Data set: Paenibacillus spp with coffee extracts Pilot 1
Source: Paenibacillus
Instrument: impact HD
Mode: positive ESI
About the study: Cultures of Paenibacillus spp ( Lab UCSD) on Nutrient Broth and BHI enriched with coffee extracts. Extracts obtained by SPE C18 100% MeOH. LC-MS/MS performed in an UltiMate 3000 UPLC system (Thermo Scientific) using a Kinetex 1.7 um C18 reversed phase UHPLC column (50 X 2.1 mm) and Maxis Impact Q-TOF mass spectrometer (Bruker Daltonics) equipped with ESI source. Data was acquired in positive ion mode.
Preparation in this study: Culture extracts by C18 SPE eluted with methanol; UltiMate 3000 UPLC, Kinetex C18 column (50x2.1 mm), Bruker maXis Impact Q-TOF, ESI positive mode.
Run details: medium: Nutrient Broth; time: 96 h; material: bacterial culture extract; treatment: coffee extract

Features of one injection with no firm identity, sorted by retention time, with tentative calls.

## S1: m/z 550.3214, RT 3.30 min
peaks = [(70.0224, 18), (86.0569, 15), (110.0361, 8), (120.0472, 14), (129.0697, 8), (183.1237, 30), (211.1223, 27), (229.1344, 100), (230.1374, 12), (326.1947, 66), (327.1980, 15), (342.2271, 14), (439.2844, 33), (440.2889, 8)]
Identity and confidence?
Formula: undetermined. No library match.

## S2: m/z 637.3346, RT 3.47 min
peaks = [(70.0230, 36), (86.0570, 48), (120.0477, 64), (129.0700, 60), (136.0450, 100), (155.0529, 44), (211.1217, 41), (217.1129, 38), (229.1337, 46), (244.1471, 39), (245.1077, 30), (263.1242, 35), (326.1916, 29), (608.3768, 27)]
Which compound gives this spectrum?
Formula: undetermined. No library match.

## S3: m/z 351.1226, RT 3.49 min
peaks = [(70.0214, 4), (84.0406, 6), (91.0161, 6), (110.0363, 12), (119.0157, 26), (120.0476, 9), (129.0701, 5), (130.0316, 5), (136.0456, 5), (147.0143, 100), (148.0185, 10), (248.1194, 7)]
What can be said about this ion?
Formula candidates: C13H23N2O7S+, score 0.16. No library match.
